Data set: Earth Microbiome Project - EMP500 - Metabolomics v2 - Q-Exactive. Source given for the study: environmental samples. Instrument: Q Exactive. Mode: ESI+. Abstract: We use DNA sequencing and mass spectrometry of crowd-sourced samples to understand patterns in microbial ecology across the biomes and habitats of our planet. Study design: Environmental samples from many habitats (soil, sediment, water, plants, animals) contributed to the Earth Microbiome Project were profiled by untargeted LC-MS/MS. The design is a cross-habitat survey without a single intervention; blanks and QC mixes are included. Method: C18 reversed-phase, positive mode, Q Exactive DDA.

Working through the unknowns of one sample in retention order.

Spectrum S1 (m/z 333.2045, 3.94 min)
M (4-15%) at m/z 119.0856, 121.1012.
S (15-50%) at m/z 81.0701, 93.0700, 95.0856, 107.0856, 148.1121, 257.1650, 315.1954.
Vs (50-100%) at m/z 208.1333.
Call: Best ion formula, uncertain: C18H30NaO4+. This scan alone may not settle the call.

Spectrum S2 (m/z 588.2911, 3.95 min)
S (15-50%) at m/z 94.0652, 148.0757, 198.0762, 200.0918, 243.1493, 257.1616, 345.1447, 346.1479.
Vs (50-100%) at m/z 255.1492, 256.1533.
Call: Likely formula C33H38N4O6 ([M+H]+, ion C33H39N4O6+). The selected precursor is its M+1 isotope peak.

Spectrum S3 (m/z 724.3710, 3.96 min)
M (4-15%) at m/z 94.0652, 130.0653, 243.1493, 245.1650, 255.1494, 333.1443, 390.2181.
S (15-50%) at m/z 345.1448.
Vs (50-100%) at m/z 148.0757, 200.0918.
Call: Small ions: 130.0653 C9H8N+, 94.0652 C6H8N+.

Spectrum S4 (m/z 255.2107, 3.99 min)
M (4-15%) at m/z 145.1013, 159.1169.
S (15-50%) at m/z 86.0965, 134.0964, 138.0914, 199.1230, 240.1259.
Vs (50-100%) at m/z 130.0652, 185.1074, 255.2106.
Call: Small ions: 159.1169 C12H15+, 145.1013 C11H13+.

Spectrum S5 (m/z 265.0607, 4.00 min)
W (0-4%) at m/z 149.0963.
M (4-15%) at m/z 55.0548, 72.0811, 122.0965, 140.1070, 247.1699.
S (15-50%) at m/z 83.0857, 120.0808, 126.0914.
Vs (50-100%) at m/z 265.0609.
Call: Best ion formula, uncertain: C15H9N2O3+. This ion alone may not settle the call. Much of the strong signal is not assigned to this ion.

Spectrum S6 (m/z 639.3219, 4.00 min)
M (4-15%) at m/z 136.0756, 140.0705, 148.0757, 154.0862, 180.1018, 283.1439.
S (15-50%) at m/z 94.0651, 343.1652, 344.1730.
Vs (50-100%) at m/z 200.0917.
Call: Tentative formulas, best first: C42H43N2O4+, score 0.14. Small ions: 154.0862 C8H12NO2+, 140.0705 C7H10NO2+, 136.0756 C8H10NO+, 94.0651 C6H8N+.

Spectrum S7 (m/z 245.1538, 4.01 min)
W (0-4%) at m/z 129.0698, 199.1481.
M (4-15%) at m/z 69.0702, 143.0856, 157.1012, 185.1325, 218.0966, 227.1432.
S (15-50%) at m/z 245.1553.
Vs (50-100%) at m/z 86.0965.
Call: Neutral losses: C2H4O2 to 185.1325. Small ions: 143.0856 C11H11+, 86.0965 C5H12N+. Commonly read as 86.0965 (leucine or isoleucine immonium), though other structures fit.

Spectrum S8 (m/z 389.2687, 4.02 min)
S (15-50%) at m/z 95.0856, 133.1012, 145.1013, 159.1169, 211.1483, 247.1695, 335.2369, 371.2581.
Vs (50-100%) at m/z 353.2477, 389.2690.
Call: [M+H-2H2O]+ of C24H40O6; probably CC(CCC(=O)O)C1CCC2C3C(O)C(O)C4CC(O)CCC4(C)C3CC(O)C12C or a near isomer.
Chance of each structure: 3beta,7alpha,12alpha-Trihydroxychol-5-en-24-oic Acid, CC(CCC(=O)O)C1CCC2C3C(O)C=C4CC(O)CCC4(C)C3CC(O)C12C as [M+H-H2O]+: 11% | CC(CCC(=O)O)C1CCC2C3C(O)C(O)C4CC(O)CCC4(C)C3CC(O)C12C as [M+H-2H2O]+: 5% | CC(CCC(=O)O)C1CCC2C3C(=O)C(O)C4CC(O)CCC4(C)C3CCC12C as [M+H-H2O]+: 4% | not listed: 80%
Annotated peaks: 95.0856 C7H11+ | 133.1012 C10H13+ | 145.1013 C11H13+ | 159.1169 C12H15+ | 211.1483 C16H19+ | 247.1695 C16H23O2+ | 335.2369 C24H31O+ | 353.2477 C24H33O2+ | 371.2581 C24H35O3+ | 389.2690 C24H37O4+ precursor

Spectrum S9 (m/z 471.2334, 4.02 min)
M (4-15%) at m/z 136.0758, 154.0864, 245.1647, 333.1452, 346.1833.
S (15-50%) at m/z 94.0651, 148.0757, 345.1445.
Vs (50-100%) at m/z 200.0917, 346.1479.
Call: Small ions: 154.0864 C8H12NO2+, 136.0758 C8H10NO+, 94.0651 C6H8N+.

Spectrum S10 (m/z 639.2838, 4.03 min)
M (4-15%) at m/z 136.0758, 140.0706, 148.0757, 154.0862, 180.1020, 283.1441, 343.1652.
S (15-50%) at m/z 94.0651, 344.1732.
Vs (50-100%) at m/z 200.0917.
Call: Small ions: 154.0862 C8H12NO2+, 136.0758 C8H10NO+, 94.0651 C6H8N+.

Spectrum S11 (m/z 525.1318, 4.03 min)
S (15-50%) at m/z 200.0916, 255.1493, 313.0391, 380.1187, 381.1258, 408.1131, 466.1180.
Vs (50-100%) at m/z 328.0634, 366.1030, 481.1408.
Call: Neutral losses: CO2 to 481.1408.

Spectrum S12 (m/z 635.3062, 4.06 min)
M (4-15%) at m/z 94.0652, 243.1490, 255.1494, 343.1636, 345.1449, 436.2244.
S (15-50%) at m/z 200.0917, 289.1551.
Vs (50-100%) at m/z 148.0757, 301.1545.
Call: Small ions: 94.0652 C6H8N+.

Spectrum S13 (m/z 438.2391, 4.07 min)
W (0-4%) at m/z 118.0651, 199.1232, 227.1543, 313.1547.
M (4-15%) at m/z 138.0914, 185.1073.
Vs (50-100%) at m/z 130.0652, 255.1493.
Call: Tentatively Dicoumaroyl Spermidine, O=C(C=Cc1ccc(O)cc1)NCCCCNCCCNC(=O)C=Cc1ccc(O)cc1 or a related isomer (C25H31N3O4, [M+H]+). This scan alone may not settle the call.
Chance of each structure for C25H31N3O4 [M+H]+: Dicoumaroyl Spermidine, O=C(C=Cc1ccc(O)cc1)NCCCCNCCCNC(=O)C=Cc1ccc(O)cc1: 43% | O=C1CC(c2ccc(O)cc2)NCCCN(C(=O)C=Cc2ccc(O)cc2)CCCCN1: 7% | O=C1CC(c2ccc(O)cc2)NCCCCN(C(=O)C=Cc2ccc(O)cc2)CCCN1 (in silico): 3% | not listed: 47%
Annotated peaks: 130.0652 C9H8N+ | 138.0914 C8H12NO+ | 185.1073 C12H13N2+ | 255.1493 C16H19N2O+

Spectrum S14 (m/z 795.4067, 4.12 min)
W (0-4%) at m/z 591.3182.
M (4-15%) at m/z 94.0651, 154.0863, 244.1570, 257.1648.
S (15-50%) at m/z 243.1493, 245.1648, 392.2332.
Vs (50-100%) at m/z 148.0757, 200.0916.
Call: Best ion formula, uncertain: C39H55N8O10+. This scan alone may not settle the call.
Annotated peaks: 94.0651 C6H8N+ | 148.0757 C9H10NO+ | 154.0863 C8H12NO2+ | 200.0916 C9H14NO4+ | 243.1493 C15H19N2O+ | 245.1648 C15H21N2O+ | 257.1648 C16H21N2O+ | 392.2332 C24H30N3O2+

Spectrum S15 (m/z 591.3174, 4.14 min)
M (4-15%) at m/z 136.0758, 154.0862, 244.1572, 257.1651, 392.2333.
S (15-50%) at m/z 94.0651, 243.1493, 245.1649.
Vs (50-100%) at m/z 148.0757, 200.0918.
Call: Likely formula C33H42N4O6 ([M+H]+, ion C33H43N4O6+).
Annotated peaks: 94.0651 C6H8N+ | 136.0758 C8H10NO+ | 148.0757 C9H10NO+ | 154.0862 C8H12NO2+ | 200.0918 C9H14NO4+ | 243.1493 C15H19N2O+ | 245.1649 C15H21N2O+ | 257.1651 C16H21N2O+ | 392.2333 C24H30N3O2+
